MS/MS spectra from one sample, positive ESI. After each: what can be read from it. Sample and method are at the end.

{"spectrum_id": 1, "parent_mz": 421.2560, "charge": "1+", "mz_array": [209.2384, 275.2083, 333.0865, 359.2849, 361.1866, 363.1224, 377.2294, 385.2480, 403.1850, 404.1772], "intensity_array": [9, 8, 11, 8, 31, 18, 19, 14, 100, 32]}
Unknown. tR 0.2 min.

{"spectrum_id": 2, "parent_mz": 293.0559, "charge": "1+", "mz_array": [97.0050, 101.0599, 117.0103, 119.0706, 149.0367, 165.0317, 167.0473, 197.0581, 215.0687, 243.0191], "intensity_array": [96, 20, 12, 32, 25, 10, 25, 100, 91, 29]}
Small ions: 119.0706 C5H11O3+, 101.0599 C5H9O2+. Tentative formulas, best first: C7H19O8P2+ (score 0.34, explains 98%); C13H15ClNaO4+ (score 0.13, explains 98%). tR 2.3 min.

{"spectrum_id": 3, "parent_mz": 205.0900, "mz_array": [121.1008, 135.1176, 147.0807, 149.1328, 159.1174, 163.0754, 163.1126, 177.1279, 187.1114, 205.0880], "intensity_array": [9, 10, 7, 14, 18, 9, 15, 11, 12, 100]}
No annotation. tR 5.4 min.

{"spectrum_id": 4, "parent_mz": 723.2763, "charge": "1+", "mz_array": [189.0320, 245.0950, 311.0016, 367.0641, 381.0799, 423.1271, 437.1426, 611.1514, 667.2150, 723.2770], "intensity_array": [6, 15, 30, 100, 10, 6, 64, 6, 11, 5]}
Losses from the precursor: C4H8 to 667.2150. Tentative formulas, best first: C33H49NaO14P+ (score 0.34, explains 100%). tR 7.2 min.

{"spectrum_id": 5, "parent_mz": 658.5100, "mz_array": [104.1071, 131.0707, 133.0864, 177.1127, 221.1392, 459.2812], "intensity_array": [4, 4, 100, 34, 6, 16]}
Likely formula C33H68O11 ([M+NH4]+, ion C33H72NO11+). (p = 0.88). tR 7.4 min.
Peaks:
459.2812: C20H43O11+ loss of C13H29N
221.1392: C10H21O5+
177.1127: C8H17O4+
133.0864: C6H13O3+
131.0707: C6H11O3+
Possible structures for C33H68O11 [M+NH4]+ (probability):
CCCCCCCCCCCC(C)OCCOCCOCCOCCOCCOCCOCCOCCOCCOCCO, p=0.13
C13-Alcohol-10-ethoxylate, CCCCCCCCCCCCCOCCOCCOCCOCCOCCOCCOCCOCCOCCOCCO, p=0.11
something else, p=0.76

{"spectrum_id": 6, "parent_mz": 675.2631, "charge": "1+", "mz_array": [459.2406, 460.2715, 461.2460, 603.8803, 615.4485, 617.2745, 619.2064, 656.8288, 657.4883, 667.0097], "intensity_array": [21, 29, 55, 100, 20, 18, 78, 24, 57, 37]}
Tentative composition C32H44NaO14+. tR 8.0 min.

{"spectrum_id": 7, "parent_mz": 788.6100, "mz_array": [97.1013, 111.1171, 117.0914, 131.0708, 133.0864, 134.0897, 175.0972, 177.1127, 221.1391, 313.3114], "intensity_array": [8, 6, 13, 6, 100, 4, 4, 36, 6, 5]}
[M+NH4]+ of C40H82O13; a weak lead is CCCCCCCCCCCCCCCCOCCOCCOCCOCCOCCOCCOCCOCCOCCOCCOCCOCCO or something close to it. Class: Organooxygen compounds. (p = 0.58). tR 9.6 min.
Peaks:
313.3114: C20H41O2+
221.1391: C10H21O5+
177.1127: C8H17O4+
175.0972: C8H15O4+
133.0864: C6H13O3+
131.0708: C6H11O3+
117.0914: C6H13O2+
111.1171: C8H15+
97.1013: C7H13+
Possible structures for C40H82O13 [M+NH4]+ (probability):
CCCCCCCCCCCCCCCCOCCOCCOCCOCCOCCOCCOCCOCCOCCOCCOCCOCCO, p=0.58
CCCCCCCCC(CCCCCC)COCCOCCOCCOCCOCCOCCOCCOCCOCCOCCOCCOCCO, p=0.04
something else, p=0.38

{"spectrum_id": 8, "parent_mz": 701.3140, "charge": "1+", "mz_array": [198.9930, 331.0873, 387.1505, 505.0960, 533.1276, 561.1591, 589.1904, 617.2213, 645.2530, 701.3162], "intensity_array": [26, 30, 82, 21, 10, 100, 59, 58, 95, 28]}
Tentative formulas, best first: C35H50NaO13+ (score 0.13, explains 92%). tR 10.4 min.

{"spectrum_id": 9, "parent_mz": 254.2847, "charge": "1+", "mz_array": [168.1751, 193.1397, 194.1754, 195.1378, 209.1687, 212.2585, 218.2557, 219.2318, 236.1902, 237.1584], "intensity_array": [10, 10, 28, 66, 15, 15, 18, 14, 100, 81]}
Tentative composition C17H36N+. Much of the strong signal is not assigned to this ion. tR 10.9 min.

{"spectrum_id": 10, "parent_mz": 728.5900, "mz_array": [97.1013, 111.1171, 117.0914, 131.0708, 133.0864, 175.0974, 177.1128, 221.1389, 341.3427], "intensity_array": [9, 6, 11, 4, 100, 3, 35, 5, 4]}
[M+NH4]+ of C38H78O11; a weak lead is CCCCCCCCCCCCCCCCCCOCCOCCOCCOCCOCCOCCOCCOCCOCCOCCO or something close to it. Class: Organooxygen compounds. (p = 0.62). tR 12.0 min.
Peaks:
341.3427: C22H45O2+
117.0914: C6H13O2+
111.1171: C8H15+
97.1013: C7H13+
Possible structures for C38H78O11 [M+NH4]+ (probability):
CCCCCCCCCCCCCCCCCCOCCOCCOCCOCCOCCOCCOCCOCCOCCOCCO, p=0.62
something else, p=0.38

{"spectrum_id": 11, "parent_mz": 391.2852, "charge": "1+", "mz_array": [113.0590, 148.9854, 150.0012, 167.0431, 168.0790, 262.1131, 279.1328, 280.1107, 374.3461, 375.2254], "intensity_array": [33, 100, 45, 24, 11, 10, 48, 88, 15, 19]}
Tentative composition C24H39O4+. Much of the strong signal is not assigned to this ion. tR 16.0 min.

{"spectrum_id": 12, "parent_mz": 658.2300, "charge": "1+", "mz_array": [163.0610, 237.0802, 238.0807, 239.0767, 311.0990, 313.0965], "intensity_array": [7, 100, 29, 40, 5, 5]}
Tentative formulas, best first: C37H40NO6S2+ (score 0.39, explains 100%). tR 16.5 min.

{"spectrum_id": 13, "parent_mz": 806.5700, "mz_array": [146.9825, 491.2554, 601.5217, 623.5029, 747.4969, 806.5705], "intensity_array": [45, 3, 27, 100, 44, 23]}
Tentative composition C44H82NNaO8P+. Class: Glycerophospholipids. This scan alone may not settle the call. (p = 0.73). tR 19.4 min.
Peaks:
806.5705: C44H82NNaO8P+ precursor
747.4969: C41H73NaO8P+ loss of C3H9N
601.5217: C39H69O4+
146.9825: C2H5NaO4P+

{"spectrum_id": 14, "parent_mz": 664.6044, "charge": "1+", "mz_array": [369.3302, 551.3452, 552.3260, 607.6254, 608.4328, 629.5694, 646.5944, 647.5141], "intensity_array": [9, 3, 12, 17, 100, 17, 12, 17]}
Tentative composition C45H78NO2+. Much of the strong signal is not assigned to this ion. tR 27.9 min.

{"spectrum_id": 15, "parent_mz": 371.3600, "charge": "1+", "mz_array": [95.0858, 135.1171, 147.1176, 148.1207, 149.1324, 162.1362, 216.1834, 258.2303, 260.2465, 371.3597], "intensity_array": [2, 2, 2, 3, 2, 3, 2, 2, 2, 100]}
Small ions: 149.1324 C11H17+, 147.1176 C11H15+, 135.1171 C10H15+, 95.0858 C7H11+. tR 29.0 min.

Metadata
Species: Homo sapiens
MS platform: LTQ Velos ETD
This injection: clinical group: reference population, no known metabolic disease; material: cerebrospinal fluid; method: LC-MS/MS lipidomics, positive mode
Dataset: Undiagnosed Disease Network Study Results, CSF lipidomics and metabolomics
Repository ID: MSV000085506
